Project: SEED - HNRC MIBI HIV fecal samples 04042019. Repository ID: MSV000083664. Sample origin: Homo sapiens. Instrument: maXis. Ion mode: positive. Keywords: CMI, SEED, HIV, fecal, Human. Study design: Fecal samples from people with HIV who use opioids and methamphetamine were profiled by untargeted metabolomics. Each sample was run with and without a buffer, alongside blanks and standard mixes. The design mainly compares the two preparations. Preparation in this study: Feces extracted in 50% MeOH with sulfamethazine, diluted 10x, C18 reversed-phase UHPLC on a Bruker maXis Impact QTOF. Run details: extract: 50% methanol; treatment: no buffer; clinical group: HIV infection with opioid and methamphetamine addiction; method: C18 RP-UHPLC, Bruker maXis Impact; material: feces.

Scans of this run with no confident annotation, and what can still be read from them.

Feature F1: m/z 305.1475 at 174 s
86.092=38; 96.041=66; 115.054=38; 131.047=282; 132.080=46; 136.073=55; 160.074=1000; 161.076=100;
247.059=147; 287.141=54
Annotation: Likely formula C16H20N2O4 ([M+H]+, ion C16H21N2O4+). A better scan would help confirm this. Estimated probability 0.81.
Peaks: m/z 132.080 C9H10N+

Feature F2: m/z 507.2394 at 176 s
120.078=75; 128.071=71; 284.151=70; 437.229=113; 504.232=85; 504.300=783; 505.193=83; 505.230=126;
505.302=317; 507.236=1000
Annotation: No confident formula. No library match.

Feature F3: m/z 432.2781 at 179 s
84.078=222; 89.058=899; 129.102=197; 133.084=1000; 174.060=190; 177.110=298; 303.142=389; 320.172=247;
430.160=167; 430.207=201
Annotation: Tentative composition C18H42NO10+. A better scan would help confirm this. Much of the strong signal is not assigned to this ion.

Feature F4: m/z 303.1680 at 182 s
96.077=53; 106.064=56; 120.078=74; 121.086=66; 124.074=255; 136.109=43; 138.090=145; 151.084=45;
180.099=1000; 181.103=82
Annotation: Tentative composition C17H23N2O3+. A better scan would help confirm this. Much of the strong signal is not assigned to this ion.

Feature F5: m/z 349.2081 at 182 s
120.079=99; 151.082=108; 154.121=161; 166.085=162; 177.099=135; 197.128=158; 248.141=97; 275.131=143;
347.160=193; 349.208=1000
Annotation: Tentative composition C17H30N2NaO4+. Another ion of the same compound would help confirm this. Estimated probability 0.53.
Peaks: m/z 120.079 C6H11NNa+ | m/z 166.085 C9H12NO2+ | m/z 177.099 C8H14N2NaO+ | m/z 349.208 precursor

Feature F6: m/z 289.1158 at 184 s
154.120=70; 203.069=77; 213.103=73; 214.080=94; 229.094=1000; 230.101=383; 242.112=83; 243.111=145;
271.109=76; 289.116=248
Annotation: Mass differences fit CH2O2 to 243.111, C2H4O2 to 229.094. No confident formula. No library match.

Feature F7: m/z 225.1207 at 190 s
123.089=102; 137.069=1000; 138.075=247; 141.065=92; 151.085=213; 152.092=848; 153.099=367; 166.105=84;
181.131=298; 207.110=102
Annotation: Mass differences fit H2O to 207.110, CO2 to 181.131. Formula candidates: C9H18N2NaO3+ 0.11. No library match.

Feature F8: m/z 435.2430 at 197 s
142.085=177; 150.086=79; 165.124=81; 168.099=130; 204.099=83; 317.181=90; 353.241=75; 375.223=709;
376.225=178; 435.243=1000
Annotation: Mass differences fit C2H4O2 to 375.223. No confident formula. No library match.

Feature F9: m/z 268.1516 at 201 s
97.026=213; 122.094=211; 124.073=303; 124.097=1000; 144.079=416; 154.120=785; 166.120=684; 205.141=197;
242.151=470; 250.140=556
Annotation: Tentative composition C12H23NNaO4+. Estimated probability 0.53.
Candidates for C12H23NO4 [M+Na]+, with the chance of each: 7% 3-hydroxy-N-(1-hydroxy-4-methylpentan-2-yl)-5-oxohexanamide, CC(=O)CC(O)CC(=O)NC(CO)CC(C)C | 4% 3-hydroxy-N-(1-hydroxy-3-methylpentan-2-yl)-5-oxohexanamide, CCC(C)C(CO)NC(=O)CC(O)CC(C)=O | 89% something else
Peaks: m/z 97.026 C3H6NaO2+ | m/z 122.094 C6H13NNa+ | m/z 124.073 C5H11NNaO+ | m/z 154.120 C7H17NNaO+ | m/z 166.120 C8H17NNaO+ | m/z 250.140 C12H21NNaO3+ loss of H2O

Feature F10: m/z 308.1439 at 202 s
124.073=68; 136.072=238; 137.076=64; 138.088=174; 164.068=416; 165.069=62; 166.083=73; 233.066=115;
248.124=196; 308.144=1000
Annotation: Tentative composition C14H23NNaO5+. A better scan would help confirm this. Estimated probability 0.57.
Peaks: m/z 124.073 C5H11NNaO+ | m/z 136.072 C6H11NNaO+ | m/z 138.088 C6H13NNaO+ | m/z 164.068 C7H11NNaO2+ | m/z 166.083 C7H13NNaO2+ | m/z 248.124 C12H19NNaO3+ loss of C2H4O2 | m/z 308.144 precursor

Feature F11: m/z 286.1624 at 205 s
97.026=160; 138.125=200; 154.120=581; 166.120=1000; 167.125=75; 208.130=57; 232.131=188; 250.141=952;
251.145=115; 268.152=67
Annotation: Mass differences fit 2 H2O to 250.141, 3 H2O to 232.131, C5H8O4 to 154.120. Formula candidates: C12H25NNaO5+ 0.18. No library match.

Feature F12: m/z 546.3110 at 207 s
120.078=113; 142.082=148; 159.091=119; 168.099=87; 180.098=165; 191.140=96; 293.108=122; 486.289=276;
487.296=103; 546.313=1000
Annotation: Mass differences fit C2H4O2 to 486.289. No confident formula. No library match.

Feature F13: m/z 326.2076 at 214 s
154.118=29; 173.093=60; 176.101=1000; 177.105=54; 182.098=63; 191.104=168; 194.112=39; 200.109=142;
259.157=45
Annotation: Formula candidates: C16H28N3O4+ 0.51. Top candidate: [M+H]+ of C16H27N3O4. Under C16H28N3O4+: fragments: 191.104 C7H15N2O4+, 176.101 C6H14N3O3+, 173.093 C7H13N2O3+. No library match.

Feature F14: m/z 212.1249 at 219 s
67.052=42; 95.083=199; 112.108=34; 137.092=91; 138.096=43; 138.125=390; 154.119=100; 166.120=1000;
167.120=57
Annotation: Mass differences fit CH2O2 to 166.120, C2H2O3 to 138.125. No confident formula. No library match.

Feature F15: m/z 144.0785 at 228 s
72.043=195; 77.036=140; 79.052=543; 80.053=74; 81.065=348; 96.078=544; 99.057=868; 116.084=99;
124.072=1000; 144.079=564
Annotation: Mass differences fit HF to 124.072, CH3NO to 99.057. No confident formula. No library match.

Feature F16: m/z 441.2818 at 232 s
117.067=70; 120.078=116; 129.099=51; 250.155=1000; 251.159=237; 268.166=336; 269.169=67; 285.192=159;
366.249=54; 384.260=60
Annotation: Likely formula C25H36N4O3 ([M+H]+, ion C25H37N4O3+). Estimated probability 0.89.
Candidates for C25H36N4O3 [M+H]+, with the chance of each: 17% CNC(=O)NC(C(=O)NC(Cc1ccccc1)CC(O)C(N)Cc1ccccc1)C(C)C (in silico) | 83% something else
Peaks: m/z 117.067 C4H9N2O2+ | m/z 250.155 C13H20N3O2+ | m/z 268.166 C13H22N3O3+ | m/z 285.192 C13H25N4O3+

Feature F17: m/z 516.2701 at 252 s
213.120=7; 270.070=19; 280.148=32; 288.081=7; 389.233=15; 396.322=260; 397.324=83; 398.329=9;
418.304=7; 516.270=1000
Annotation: Tentative composition C27H43NNaO5S+. Estimated probability 0.69.
Peaks: m/z 396.322 C25H43NNaO+ | m/z 516.270 precursor

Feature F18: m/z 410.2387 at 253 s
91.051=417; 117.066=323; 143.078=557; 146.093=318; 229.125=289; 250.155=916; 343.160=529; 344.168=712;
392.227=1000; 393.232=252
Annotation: Mass differences fit H2O to 392.227. No confident formula. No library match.

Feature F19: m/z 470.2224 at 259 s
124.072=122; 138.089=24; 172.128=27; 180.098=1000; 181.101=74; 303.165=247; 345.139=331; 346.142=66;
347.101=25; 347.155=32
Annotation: Tentative composition C23H36NO7S+. Another ion of the same compound would help confirm this. Estimated probability 0.50.

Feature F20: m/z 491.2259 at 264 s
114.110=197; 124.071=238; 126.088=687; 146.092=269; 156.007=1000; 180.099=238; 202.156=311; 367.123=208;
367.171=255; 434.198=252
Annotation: Tentative composition C26H35O9+. A better scan would help confirm this. Much of the strong signal is not assigned to this ion.

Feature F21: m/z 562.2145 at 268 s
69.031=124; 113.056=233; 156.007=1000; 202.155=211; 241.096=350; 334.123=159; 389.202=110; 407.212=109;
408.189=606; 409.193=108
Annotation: Likely formula C26H32FN5O6S ([M+H]+, ion C26H33FN5O6S+). Class: Benzene and substituted derivatives. Estimated probability 0.81.
Candidates for C26H32FN5O6S [M+H]+, with the chance of each: 44% CC(C)CN(CC(O)C(Cc1ccccc1)NC(=O)Cn1cc(F)c(=O)[nH]c1=O)S(=O)(=O)c1ccc(N)cc1 | 56% something else
Peaks: m/z 202.155 C9H20N3O2+

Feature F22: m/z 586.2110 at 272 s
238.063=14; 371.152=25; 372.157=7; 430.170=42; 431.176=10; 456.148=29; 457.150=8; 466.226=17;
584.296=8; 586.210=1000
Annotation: Formula candidates: C30H36NO9S+ 0.08. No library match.

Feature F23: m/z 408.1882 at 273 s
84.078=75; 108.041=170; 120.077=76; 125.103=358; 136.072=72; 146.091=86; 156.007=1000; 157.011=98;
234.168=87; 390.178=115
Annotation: Mass differences fit H2O to 390.178. Small ions: 146.091 C5H12N3O2+. No confident formula. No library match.

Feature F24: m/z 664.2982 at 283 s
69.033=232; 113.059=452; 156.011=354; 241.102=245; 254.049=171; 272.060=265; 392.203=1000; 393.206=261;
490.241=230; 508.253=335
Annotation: No confident formula. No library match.

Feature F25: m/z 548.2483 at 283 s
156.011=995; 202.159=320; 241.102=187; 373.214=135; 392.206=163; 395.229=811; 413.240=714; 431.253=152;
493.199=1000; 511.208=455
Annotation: No confident formula. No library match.

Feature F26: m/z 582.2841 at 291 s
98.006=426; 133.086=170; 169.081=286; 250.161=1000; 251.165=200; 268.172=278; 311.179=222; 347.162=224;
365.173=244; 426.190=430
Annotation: No confident formula. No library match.

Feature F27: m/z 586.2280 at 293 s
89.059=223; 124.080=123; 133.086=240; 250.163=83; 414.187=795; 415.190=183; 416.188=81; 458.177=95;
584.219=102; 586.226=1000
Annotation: Small ions: 89.059 C4H9O2+. Commonly read as 89.059 (polyethylene glycol unit), though other structures fit. No confident formula. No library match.

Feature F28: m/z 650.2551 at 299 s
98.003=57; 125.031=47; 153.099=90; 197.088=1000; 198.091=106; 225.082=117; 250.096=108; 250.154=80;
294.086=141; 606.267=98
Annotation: Tentative composition C30H40N3O13+. Estimated probability 0.53.
Peaks: m/z 250.096 C15H12N3O+ | m/z 250.154 C13H20N3O2+ | m/z 294.086 C16H12N3O3+ | m/z 606.267 C29H40N3O11+ loss of CO2

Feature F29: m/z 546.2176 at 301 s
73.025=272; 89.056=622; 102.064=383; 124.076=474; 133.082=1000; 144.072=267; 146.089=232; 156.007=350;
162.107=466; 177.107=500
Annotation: Tentative composition C24H36NO13+. This spectrum alone may not be enough to confirm it. Much of the strong signal is not assigned to this ion.

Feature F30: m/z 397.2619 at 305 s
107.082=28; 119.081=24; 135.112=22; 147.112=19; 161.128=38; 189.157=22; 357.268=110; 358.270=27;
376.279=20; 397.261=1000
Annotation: Small ions: 135.112 C5H15N2O2+, 119.081 C4H11N2O2+. No confident formula. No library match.

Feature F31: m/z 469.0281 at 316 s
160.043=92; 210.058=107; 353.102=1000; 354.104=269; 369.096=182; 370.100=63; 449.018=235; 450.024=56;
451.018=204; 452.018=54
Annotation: Mass differences fit H2O to 451.018, HF to 449.018. No confident formula. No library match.

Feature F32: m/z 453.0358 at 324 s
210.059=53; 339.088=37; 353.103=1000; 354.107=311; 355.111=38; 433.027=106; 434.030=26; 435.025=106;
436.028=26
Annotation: Mass differences fit H2O to 435.025, HF to 433.027. No confident formula. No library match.

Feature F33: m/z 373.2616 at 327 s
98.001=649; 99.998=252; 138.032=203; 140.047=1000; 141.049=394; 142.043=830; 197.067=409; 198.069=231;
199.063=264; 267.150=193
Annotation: No confident formula. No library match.

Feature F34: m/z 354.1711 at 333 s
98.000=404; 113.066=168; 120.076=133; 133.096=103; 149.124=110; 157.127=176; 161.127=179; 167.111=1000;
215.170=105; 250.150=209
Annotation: Small ions: 133.096 C5H13N2O2+. No confident formula. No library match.
